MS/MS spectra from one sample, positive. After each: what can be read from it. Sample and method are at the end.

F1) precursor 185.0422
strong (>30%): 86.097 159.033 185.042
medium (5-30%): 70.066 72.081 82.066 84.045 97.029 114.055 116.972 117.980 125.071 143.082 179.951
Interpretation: Likely inorganic or metal-containing ion. A better scan would help confirm this. RT = 6.8 min

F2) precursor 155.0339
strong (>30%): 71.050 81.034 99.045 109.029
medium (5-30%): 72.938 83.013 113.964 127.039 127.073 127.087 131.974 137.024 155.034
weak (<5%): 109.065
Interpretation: Precursor loses CO to 127.039, CH2O2 to 109.029, C2H2O3 to 81.034. [M+H]+ of C7H6O4; probably patulin, O=C1C=C2C(=CCOC2O)O1 or a near isomer. RT = 6.7 min.
Chance of each structure for C7H6O4 [M+H]+: patulin, O=C1C=C2C(=CCOC2O)O1, p=0.50 | neopatulin, O=C1C=C2COC(O)C=C2O1, p=0.06 | something else, p=0.44

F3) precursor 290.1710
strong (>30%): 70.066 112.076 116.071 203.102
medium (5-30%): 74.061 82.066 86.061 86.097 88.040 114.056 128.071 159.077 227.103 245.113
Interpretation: Precursor loses C2H7N to 245.113. Tentative composition C12H24N3O5+. RT = 6.7 min

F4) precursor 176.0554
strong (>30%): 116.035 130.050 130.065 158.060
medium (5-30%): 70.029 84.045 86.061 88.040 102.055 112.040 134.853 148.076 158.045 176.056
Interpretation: Precursor loses H2O to 158.045, CH2O2 to 130.050, C2H4O2 to 116.035, C2H2O3 to 102.055. Assigned ions: 158.045 C6H8NO4+, 130.050 C5H8NO3+, 116.035 C4H6NO3+. C6H10NO5+; most likely C6H9NO5 as [M+H]+. No structure assigned. Likely class: Carboxylic acids and derivatives. RT = 6.7 min.
Chance of each structure for C6H9NO5 [M+H]+: 3-hydroxy-2-(2-oxopropanoylamino)propanoic acid, CC(=O)C(=O)NC(CO)C(=O)O, p=0.29 | 2-(2-oxoethylamino)butanedioic acid, O=CCNC(CC(=O)O)C(=O)O, p=0.29 | something else, p=0.42

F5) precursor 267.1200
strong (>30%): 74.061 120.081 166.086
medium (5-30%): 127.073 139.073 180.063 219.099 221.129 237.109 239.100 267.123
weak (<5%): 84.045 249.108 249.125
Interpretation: Small ions: 120.081 C8H10N+, 74.061 C3H8NO+. RT = 6.7 min

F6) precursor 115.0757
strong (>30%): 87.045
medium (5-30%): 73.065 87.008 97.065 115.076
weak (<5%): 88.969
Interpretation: Precursor loses H2O to 97.065, C2H4 to 87.045, C2H2O to 73.065. Fragments: 97.065 C6H9O+, 87.045 C4H7O2+, 73.065 C4H9O+. C6H11O2+; most likely C6H10O2 as [M+H]+. No structure assigned. RT = 6.7 min.
Chance of each structure for C6H10O2 [M+H]+: Ethyl crotonate, CC=CC(=O)OCC, p=0.24 | Ethyl methacrylate, C=C(C)C(=O)OCC, p=0.03 | something else, p=0.73

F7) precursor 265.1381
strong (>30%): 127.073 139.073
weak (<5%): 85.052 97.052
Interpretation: [M+H]+ of C7H12N12; a weak lead is Nc1nc(N)nc(NCNc2nc(N)nc(N)n2)n1 or something close to it. RT = 6.7 min.
Chance of each structure for C7H12N12 [M+H]+: Nc1nc(N)nc(NCNc2nc(N)nc(N)n2)n1, p=0.42 | something else, p=0.58

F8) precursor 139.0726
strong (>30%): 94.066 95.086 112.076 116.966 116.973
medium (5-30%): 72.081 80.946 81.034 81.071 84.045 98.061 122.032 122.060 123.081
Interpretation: Tentative composition C4H7N6+. May be an in-source fragment. Some main peaks are unassigned, so the spectrum may be mixed. RT = 6.7 min

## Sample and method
Species named by the depositors: Streptomyces
Mass spectrometer: Q Exactive
Study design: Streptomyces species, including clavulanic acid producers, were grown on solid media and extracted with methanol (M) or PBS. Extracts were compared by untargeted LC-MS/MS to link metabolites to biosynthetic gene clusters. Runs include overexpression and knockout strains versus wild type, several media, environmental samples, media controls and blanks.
This injection: extract: methanol
Title: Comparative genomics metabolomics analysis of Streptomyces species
